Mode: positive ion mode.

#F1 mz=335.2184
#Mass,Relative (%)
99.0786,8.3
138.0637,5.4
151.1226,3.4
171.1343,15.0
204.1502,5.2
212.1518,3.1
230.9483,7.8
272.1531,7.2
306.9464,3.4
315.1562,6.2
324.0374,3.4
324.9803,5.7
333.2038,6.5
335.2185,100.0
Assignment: Tentative composition C18H32NaO4+. A better scan would help confirm this. Elutes at 382 s.

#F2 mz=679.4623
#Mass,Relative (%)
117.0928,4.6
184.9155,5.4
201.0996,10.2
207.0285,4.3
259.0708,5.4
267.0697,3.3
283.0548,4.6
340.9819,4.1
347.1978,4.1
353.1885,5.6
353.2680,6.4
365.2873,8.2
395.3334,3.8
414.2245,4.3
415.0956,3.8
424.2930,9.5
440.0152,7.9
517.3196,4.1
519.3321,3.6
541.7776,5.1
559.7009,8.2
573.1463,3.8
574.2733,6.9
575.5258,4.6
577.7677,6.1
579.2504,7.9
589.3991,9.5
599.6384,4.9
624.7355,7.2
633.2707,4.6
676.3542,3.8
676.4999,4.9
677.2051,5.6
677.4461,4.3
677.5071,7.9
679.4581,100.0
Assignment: Tentative composition C33H68NaO12+. This ion alone may not settle the call. Elutes at 382 s.

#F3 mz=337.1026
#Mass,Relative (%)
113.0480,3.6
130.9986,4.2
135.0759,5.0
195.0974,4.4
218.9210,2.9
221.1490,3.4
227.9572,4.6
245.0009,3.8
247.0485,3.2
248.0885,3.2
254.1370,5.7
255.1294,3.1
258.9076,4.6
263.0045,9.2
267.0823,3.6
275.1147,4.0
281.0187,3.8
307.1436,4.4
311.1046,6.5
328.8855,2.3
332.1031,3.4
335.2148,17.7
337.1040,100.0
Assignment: Tentative composition C18H18NaO5+. This ion alone may not settle the call. Elutes at 384 s.

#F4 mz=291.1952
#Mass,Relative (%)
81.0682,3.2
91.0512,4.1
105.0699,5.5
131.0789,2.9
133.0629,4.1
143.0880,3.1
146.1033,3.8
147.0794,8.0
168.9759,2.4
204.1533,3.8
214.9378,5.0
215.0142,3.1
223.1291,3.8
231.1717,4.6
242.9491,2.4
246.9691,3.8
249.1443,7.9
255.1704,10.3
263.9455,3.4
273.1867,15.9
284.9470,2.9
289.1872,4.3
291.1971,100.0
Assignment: C18H27O3+; most likely C18H26O3 as [M+H]+. No structure assigned. Elutes at 387 s.

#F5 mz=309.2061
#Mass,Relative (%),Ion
81.0669,5.8,
95.0496,8.1,C6H7O+
97.0279,4.5,C5H5O2+
105.0683,4.5,C8H9+
109.0989,5.6,
122.0991,4.1,
147.0822,8.8,
171.1082,4.4,
173.0817,5.2,C8H13O4+ (C10H16 lost)
189.1064,7.0,
195.1241,6.3,
223.1333,13.7,C13H19O3+ (C5H10O lost)
245.1895,8.6,C17H25O+ (CH2O2 + H2O lost)
273.1876,10.7,
275.1961,7.3,
291.1966,100.0,C18H27O3+ (H2O lost)
292.1952,27.9,
Assignment: Tentative composition C18H29O4+. Elutes at 388 s.

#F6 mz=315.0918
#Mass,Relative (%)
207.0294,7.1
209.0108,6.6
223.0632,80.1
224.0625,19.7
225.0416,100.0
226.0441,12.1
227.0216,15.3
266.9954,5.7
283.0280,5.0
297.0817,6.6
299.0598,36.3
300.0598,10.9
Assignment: Reads as siloxane background ion. Elutes at 395 s.

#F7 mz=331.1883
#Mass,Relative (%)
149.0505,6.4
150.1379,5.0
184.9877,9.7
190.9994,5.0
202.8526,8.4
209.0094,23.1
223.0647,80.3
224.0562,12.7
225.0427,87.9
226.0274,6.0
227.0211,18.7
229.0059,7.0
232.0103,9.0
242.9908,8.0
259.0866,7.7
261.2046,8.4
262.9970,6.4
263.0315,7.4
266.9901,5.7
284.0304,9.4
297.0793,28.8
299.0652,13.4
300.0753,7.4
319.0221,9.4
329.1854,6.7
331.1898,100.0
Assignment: The ion is C18H28NaO4+. This ion alone may not settle the call. Much of the strong signal is not assigned to this ion. Elutes at 397 s.

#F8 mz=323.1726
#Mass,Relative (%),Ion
81.0701,4.6,C6H9+
106.0755,4.4,
121.0354,6.1,
133.1033,13.3,
146.1082,4.6,
161.1317,100.0,C12H17+ (C8H6N2O2 lost)
162.1335,9.2,
163.0477,5.3,
267.1120,10.6,C16H15N2O2+ (C4H8 lost)
268.1105,7.5,
307.2099,5.6,
323.1712,30.8,C20H23N2O2+ precursor
Assignment: C20H23N2O2+; most likely C20H22N2O2 as [M+H]+. No structure assigned. A better scan would help confirm this. Elutes at 401 s.

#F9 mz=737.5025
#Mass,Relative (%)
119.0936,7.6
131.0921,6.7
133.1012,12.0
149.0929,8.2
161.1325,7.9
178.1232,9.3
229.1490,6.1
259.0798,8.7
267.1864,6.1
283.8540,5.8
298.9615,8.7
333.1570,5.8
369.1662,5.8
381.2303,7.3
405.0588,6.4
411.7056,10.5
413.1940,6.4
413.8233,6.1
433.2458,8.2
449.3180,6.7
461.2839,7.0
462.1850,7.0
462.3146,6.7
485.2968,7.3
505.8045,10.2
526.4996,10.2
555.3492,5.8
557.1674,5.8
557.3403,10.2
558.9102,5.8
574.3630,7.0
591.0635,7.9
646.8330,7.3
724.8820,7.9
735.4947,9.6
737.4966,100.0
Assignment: Tentative composition C36H74NaO13+. This ion alone may not settle the call. Elutes at 407 s.

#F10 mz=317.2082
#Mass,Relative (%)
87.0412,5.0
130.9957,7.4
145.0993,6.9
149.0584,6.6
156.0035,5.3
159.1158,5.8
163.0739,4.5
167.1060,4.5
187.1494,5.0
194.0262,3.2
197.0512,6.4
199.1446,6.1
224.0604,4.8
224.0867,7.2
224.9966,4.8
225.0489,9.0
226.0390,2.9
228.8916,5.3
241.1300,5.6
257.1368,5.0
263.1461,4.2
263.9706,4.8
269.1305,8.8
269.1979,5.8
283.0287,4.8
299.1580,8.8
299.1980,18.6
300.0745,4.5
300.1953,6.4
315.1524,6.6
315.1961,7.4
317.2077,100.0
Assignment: Tentative composition C20H29O3+. A better scan would help confirm this. Elutes at 410 s.

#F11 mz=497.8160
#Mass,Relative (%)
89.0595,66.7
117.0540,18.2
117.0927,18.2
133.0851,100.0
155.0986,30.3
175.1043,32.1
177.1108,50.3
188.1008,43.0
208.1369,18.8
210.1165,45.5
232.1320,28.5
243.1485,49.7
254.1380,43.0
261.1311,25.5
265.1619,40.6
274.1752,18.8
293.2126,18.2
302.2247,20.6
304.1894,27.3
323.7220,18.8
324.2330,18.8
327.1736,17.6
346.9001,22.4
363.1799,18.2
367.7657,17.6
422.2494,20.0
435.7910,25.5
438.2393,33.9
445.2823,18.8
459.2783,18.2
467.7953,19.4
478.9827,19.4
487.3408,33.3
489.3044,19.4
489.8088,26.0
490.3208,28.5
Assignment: Fragments with one fitting formula: 117.0540 C5H9O3+, 89.0595 C4H9O2+. Often a marker: 89.0595 (polyethylene glycol unit); isomers are possible. Elutes at 411 s.

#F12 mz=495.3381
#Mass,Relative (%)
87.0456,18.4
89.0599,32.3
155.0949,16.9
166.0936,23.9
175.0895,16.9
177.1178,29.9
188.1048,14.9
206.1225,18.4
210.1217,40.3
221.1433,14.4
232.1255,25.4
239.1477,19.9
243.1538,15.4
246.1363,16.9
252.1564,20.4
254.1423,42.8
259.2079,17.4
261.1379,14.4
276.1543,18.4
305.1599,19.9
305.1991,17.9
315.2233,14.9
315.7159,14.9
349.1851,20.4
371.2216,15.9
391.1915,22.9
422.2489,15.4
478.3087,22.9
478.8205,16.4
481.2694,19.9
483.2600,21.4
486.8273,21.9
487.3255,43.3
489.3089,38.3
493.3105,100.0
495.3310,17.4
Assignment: Precursor loses NH3 to 478.3087. Fragments with one fitting formula: 89.0599 C4H9O2+. Often a marker: 89.0599 (polyethylene glycol unit); isomers are possible. Elutes at 411 s.

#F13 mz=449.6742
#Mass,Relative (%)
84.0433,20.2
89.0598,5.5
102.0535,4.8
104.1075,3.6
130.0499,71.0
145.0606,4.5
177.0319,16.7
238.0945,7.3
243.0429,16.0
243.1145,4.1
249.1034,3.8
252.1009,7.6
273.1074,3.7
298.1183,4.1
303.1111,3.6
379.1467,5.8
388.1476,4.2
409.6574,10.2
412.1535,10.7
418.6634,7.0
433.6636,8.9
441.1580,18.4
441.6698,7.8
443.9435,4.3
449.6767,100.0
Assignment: Fragments with one fitting formula: 104.1075 C5H14NO+, 102.0535 C4H8NO2+, 89.0598 C4H9O2+. Elutes at 412 s.

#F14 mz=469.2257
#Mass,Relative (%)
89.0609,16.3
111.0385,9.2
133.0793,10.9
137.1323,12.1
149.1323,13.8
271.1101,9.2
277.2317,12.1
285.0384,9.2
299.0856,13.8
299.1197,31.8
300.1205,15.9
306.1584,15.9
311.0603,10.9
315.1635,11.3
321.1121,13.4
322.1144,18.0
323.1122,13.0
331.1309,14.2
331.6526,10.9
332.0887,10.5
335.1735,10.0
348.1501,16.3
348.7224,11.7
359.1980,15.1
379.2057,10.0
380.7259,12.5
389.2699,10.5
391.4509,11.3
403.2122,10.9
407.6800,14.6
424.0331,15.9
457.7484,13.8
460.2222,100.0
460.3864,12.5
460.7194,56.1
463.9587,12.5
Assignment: Precursor loses SO3 to 389.2699. Fragments with one fitting formula: 149.1323 C11H17+, 137.1323 C10H17+, 89.0609 C4H9O2+. Often a marker: 89.0609 (polyethylene glycol unit); isomers are possible. Elutes at 421 s.

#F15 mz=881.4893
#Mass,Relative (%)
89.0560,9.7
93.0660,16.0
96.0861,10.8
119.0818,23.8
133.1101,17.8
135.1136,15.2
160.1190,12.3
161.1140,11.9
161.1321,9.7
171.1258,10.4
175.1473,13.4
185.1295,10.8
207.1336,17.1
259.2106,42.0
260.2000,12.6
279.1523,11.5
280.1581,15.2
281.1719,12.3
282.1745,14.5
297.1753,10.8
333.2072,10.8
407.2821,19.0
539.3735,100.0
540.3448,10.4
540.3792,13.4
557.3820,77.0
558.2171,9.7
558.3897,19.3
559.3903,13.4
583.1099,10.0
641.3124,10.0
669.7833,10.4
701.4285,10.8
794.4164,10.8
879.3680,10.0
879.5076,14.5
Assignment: Precursor loses C6H12O6 to 701.4285, C12H20O10 to 557.3820. Fragments with one fitting formula: 161.1321 C12H17+. Elutes at 421 s.

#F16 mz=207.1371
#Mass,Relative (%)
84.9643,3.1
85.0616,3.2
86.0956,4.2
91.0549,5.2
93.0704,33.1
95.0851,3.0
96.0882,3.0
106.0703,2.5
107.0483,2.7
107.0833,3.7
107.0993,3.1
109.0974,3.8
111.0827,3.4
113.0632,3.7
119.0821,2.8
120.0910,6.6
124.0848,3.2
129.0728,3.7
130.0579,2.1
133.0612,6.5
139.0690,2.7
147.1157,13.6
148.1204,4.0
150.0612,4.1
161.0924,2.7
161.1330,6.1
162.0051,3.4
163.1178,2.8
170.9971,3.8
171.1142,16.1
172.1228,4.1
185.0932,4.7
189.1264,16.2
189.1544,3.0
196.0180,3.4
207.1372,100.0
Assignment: Precursor loses H2O to 189.1264, 2 H2O to 171.1142, C2H4O2 to 147.1157. Fragments with one fitting formula: 93.0704 C7H9+, 86.0956 C5H12N+. Elutes at 427 s.

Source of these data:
Sample origin: Citrus sinensis
MS platform: maXis 4G
This injection: extract: ethanol (100%); material: leaf
Dataset: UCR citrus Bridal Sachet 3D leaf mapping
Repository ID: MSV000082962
